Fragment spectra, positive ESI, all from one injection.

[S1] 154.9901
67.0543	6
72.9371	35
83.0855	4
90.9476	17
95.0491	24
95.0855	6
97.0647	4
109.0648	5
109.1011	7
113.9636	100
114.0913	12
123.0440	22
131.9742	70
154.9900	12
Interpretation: Reads as iron adduct ion (FeC4H7N2O+). Estimated probability 0.89. Retention 172 s.

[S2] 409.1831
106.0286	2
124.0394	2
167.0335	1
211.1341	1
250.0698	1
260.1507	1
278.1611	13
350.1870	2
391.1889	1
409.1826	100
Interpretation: The ion is C16H34KO9+. Another ion of the same compound would help confirm this. Retention 163 s.

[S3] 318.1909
95.0493	42	C6H7O+
99.0441	61	C5H7O2+
109.0647	44	C7H9O+
123.0806	40	C8H11O+
137.0597	64	C8H9O2+
149.0597	70	C9H9O2+
151.0753	37	C9H11O2+
153.0908	40	C9H13O2+
177.0553	39
181.0488	70
199.1330	45	C11H19O3+
265.1424	100	C15H21O4+ loss of 2 H2O + NH3
277.1052	74
283.1542	76	C15H23O5+ loss of H2O + NH3
Interpretation: Ion C15H28NO6+, likely [M+NH4]+ of C15H24O6; structure open. This scan alone may not settle the call. Estimated probability 0.87. Retention 155 s.

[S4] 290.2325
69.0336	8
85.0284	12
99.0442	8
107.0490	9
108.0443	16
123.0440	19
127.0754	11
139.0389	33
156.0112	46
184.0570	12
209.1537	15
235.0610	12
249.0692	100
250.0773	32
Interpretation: Best ion formula, uncertain: C15H32NO4+. Much of the strong signal is not assigned to this ion. Retention 166 s.

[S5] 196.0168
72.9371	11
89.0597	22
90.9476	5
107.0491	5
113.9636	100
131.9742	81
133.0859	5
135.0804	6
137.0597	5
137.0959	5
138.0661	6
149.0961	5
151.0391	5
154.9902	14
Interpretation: Reads as iron adduct ion (FeC6H10N3O+). Estimated probability 0.60. Retention 160 s.

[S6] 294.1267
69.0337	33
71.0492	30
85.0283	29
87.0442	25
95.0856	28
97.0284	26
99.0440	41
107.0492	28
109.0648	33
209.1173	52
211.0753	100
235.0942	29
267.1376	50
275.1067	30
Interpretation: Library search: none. Formula: undetermined. Fragments with one fitting formula: 109.0648 C7H9O+, 107.0492 C7H7O+, 99.0440 C5H7O2+, 97.0284 C5H5O2+, 95.0856 C7H11+, 87.0442 C4H7O2+, 85.0283 C4H5O2+, 71.0492 C4H7O+, 69.0337 C4H5O+. Retention 162 s.

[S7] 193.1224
105.0699	46	C8H9+ loss of C4H8O2
107.0855	13	C8H11+ loss of C4H6O2
119.0491	9	C8H7O+ loss of C4H10O
119.0856	13	C9H11+ loss of C3H6O2
133.0648	49	C9H9O+ loss of C3H8O
133.1012	16	C10H13+ loss of C2H4O2
135.0804	9	C9H11O+ loss of C3H6O
143.0297	9
147.1168	42	C11H15+ loss of CH2O2
153.0545	9
157.1011	13	C12H13+ loss of 2 H2O
161.0596	100
175.1116	23	C12H15O+ loss of H2O
193.1223	18	C12H17O2+ precursor
Interpretation: The ion is C12H17O2+. Estimated probability 0.99. Retention 170 s.
Structure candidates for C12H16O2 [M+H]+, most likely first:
Senkyunolide A, CCCCC1OC(=O)C2=C1CCC=C2: 0.11
none of these: 0.89

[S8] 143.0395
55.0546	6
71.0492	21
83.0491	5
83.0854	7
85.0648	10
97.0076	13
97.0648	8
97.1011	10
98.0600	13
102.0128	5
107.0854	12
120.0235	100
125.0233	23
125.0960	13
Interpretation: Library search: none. Formula: undetermined. Fragments with one fitting formula: 98.0600 C5H8NO+, 97.0648 C6H9O+, 83.0491 C5H7O+, 71.0492 C4H7O+. Retention 161 s.

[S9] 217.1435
55.0546	40	C4H7+
57.0338	18	C3H5O+
67.0543	12	C5H7+
69.0700	10	C5H9+
79.0542	19	C6H7+
81.0699	14	C6H9+
83.0855	27	C6H11+
97.1012	75	C7H13+
107.0855	28	C8H11+
125.0961	51	C8H13O+ loss of C3H8O3
155.0703	9	C8H11O3+ loss of C3H10O
173.0809	11	C8H13O4+ loss of C3H8
176.9716	10
217.1428	100	C11H21O4+ precursor
Interpretation: A weak lead: MG 8:0;O, C11H22O5, [M+H-H2O]+. Estimated probability 0.77. Retention 175 s.

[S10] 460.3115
87.0441	7	C4H7O2+
89.0597	100	C4H9O2+
90.0630	3
103.0390	4
133.0859	85	C6H13O3+
134.0893	4
177.1121	30	C8H17O4+
221.1385	5	C10H21O5+
283.1753	4	C12H27O7+
327.2015	4	C14H31O8+
371.2271	4
415.2534	57	C18H39O10+ loss of C2H7N
416.2565	7
460.3119	27	C20H46NO10+ precursor
Interpretation: Tentatively PEG-10EO, CCOCCOCCOCCOCCOCCOCCOCCOCCOCCO (C20H42O10, [M+NH4]+). Class: Organooxygen compounds. Estimated probability 0.55. Retention 169 s.
Structure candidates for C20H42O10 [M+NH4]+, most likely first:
PEG-10EO, CCOCCOCCOCCOCCOCCOCCOCCOCCOCCO: 0.55
none of these: 0.45

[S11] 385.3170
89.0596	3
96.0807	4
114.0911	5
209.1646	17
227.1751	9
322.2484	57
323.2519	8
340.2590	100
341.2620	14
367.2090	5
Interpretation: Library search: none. Tentative formulas, best first: C20H41N4O3+ 0.74. If right, neutral C20H40N4O3, [M+H]+. If C20H41N4O3+: assigned ions: 340.2590 C18H34N3O3+, 322.2484 C18H32N3O2+, 227.1751 C12H23N2O2+, 209.1646 C12H21N2O+, 114.0911 C6H12NO+, 96.0807 C6H10N+. Precursor loses C2H7N to 340.2590. Retention 156 s.

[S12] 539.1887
175.0363	20	C8H8NaO3+
176.0399	1
181.0493	7	C9H9O4+
219.1012	1
479.2450	8
491.1670	1	C26H28NaO8+ loss of CH4O2
539.1877	100	C27H32NaO10+ precursor
Interpretation: Ion C27H32NaO10+, likely [M+Na]+ of C27H32O10; structure open. Estimated probability 0.74. Retention 171 s.
Structure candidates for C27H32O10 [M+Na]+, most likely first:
COc1cc(C(O)C(CO)Oc2ccc(C(O)C(CO)c3ccc(O)c(OC)c3)cc2OC)ccc1O: 0.24
none of these: 0.76

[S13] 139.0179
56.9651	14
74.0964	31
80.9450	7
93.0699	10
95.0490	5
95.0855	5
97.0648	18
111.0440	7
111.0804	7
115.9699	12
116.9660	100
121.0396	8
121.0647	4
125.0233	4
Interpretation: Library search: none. Formula: undetermined. Retention 160 s.

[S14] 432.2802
87.0440	5	C4H7O2+
89.0597	100	C4H9O2+ (*CCOCCO)
107.0703	3
133.0859	72	C6H13O3+ (*CCOCCOCCO)
177.1121	23	C8H17O4+ (*CCOCCOCCOCCO)
221.1383	4	C10H21O5+ (*CCOCCOCCOCCOCCO)
415.2535	33	C18H39O10+ loss of NH3
416.2566	5
Interpretation: Likely Nonaethylene glycol, OCCOCCOCCOCCOCCOCCOCCOCCOCCO (C18H38O10, [M+NH4]+). Class: Organooxygen compounds. Estimated probability 0.88. Retention 166 s.
Structure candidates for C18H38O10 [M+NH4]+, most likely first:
Nonaethylene glycol, OCCOCCOCCOCCOCCOCCOCCOCCOCCO: 0.88
none of these: 0.12

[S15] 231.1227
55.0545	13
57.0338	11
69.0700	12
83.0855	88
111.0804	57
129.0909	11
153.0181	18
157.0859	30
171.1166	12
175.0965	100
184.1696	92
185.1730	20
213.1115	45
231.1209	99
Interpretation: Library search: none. Formula: undetermined. Precursor loses H2O to 213.1115, C6H10O5 to 69.0700. Fragments with one fitting formula: 157.0859 C8H13O3+, 129.0909 C7H13O2+, 111.0804 C7H11O+, 83.0855 C6H11+, 69.0700 C5H9+, 57.0338 C3H5O+, 55.0545 C4H7+. Retention 170 s.

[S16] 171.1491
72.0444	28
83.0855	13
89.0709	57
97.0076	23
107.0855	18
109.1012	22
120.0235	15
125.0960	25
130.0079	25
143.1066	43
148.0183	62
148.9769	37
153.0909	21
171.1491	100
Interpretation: The ion is C9H19N2O+. This scan alone may not settle the call. Retention 172 s.

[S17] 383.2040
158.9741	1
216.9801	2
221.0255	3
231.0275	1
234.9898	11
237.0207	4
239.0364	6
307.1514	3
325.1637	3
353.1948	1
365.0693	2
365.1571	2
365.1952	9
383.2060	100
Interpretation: Ion C18H32NaO7+, likely [M+Na]+ of C18H32O7; structure open. Retention 162 s.

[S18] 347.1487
107.0491	8	C7H7O+
211.0752	100	C14H11O2+
212.0786	8
225.0908	14	C15H13O2+
233.0960	3
249.0909	4
251.1064	13	C17H15O2+ loss of C2H8O4
253.0857	20	C16H13O3+ loss of C3H10O3
257.0958	6	C19H13O+ loss of H10O5
269.1168	6	C17H17O3+ loss of C2H6O3
275.1065	15	C19H15O2+ loss of H8O4
293.1168	9	C19H17O3+ loss of 3 H2O
311.1273	13	C19H19O4+ loss of 2 H2O
Interpretation: Tentatively Oc1ccc2cc1-c1cc(ccc1O)CC(O)C(O)CC(O)C(O)C2 or a related isomer (C19H22O6, [M+H]+). Estimated probability 0.51. Retention 159 s.
Structure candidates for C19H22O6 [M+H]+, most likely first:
Oc1ccc2cc1-c1cc(ccc1O)CC(O)C(O)CC(O)C(O)C2: 0.35
Oc1ccc2cc1-c1cc(ccc1O)CC(O)C(O)C(O)CC(O)C2: 0.11
none of these: 0.54

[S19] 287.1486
69.0335	6	C4H5O+
107.0492	10	C7H7O+
113.0597	100	C6H9O2+
135.0805	6	C9H11O+
163.0753	23
167.0702	43	C9H11O3+
195.1016	21	C11H15O3+ loss of C3H8O3
207.1379	5	C13H19O2+ loss of CH4O4
211.0964	4	C11H15O4+ loss of C3H8O2
213.1120	23	C11H17O4+ loss of C3H6O2
287.1472	6	C14H23O6+ precursor
Interpretation: Best ion formula, uncertain: C14H23O6+. Estimated probability 0.64. Retention 156 s.
Structure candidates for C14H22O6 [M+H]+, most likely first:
C=C(C)C(=O)OCCOCCOCCOC(=O)C(=C)C: 0.11
none of these: 0.89

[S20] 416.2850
87.0440	5	C4H7O2+
89.0596	100	C4H9O2+
90.0630	4
107.0703	3
133.0859	73	C6H13O3+
134.0890	4
177.1120	26	C8H17O4+
221.1383	4
283.1748	4	C12H27O7+
327.2018	4
371.2272	50	C16H35O9+ loss of C2H7N
372.2308	6
416.2855	16	C18H42NO9+ precursor
Interpretation: Ion C18H42NO9+, likely [M+NH4]+ of C18H38O9; structure open. Class: Organooxygen compounds. Estimated probability 0.84. Retention 160 s.
Structure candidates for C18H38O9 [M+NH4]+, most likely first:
3,6,9,12,15,18,21,24-octaoxahexacosan-1-ol, CCOCCOCCOCCOCCOCCOCCOCCOCCO: 0.41
none of these: 0.59

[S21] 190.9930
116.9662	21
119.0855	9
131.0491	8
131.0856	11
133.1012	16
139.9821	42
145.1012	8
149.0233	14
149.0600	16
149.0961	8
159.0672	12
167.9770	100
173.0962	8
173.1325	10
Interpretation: Reads as inorganic or metal-containing ion. Estimated probability 0.80. Retention 165 s.

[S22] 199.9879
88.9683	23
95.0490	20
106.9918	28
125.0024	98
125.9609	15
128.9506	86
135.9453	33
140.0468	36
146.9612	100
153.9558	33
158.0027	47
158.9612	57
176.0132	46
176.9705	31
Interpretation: Reads as iron adduct ion (FeC5H8N2O3+). Estimated probability 0.95. Retention 172 s.

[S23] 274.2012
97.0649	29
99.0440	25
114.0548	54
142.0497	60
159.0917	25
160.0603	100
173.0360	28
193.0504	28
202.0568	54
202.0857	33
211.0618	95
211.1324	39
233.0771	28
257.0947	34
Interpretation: Best ion formula, uncertain: C14H28NO4+. This scan alone may not settle the call. Much of the strong signal is not assigned to this ion. Retention 156 s.

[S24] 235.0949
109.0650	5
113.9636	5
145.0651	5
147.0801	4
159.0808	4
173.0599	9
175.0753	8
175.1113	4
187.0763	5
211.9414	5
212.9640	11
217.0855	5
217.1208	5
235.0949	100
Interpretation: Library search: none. Formula: undetermined. Fragments with one fitting formula: 109.0650 C7H9O+. Retention 157 s.

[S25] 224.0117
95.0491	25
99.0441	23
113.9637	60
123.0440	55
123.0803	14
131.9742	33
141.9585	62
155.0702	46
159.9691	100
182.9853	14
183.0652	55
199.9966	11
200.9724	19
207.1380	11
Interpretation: Reads as iron adduct ion (FeC7H10N3O2+). Estimated probability 0.86. Retention 161 s.

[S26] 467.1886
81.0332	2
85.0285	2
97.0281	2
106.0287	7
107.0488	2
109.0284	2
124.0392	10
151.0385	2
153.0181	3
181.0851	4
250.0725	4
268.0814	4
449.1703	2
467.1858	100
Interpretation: The ion is C21H32NaO10+. This scan alone may not settle the call. Retention 170 s.

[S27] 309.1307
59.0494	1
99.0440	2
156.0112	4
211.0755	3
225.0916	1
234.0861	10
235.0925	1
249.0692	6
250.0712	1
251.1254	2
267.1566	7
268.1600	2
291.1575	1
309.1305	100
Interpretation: Best ion formula, uncertain: C14H22NaO6+. Retention 174 s.

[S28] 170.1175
72.0444	28	C3H6NO+ loss of C6H10O
83.0855	44	C6H11+ loss of C3H5NO2
89.0709	52
97.0076	35
97.1011	61	C7H13+ loss of C2H3NO2
107.0855	61	C8H11+ loss of CH5NO2
124.1121	35	C8H14N+ loss of CH2O2
125.0960	62	C8H13O+ loss of CH3NO
130.0079	39
135.0803	30	C9H11O+ loss of H2O + NH3
142.1226	26	C8H16NO+ loss of CO
148.0184	100
153.0909	28	C9H13O2+ loss of NH3
170.1174	58	C9H16NO2+ precursor
Interpretation: The ion is C9H16NO2+. Estimated probability 1.00. Retention 163 s.

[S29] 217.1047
55.0546	5	C4H7+
57.0337	3	C3H5O+
79.0542	3	C6H7+
81.0699	3	C6H9+
83.0855	4	C6H11+
97.1012	11	C7H13+
107.0855	5	C8H11+
115.0948	2
125.0960	8	C8H13O+ loss of H5NaO4
176.9719	5
194.9435	7
194.9819	3
199.1118	4
217.1046	100	C8H18NaO5+ precursor
Interpretation: Best ion formula, uncertain: C8H18NaO5+. This scan alone may not settle the call. Estimated probability 0.76. Retention 164 s.

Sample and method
Source given for the study: built environment
Instrument: Q Exactive
Sample metadata: material: metal surface swab; surface location: garbage_can; extract: 50% ethanol; setting: office building; method: C18 positive ESI Q Exactive Plus
Project: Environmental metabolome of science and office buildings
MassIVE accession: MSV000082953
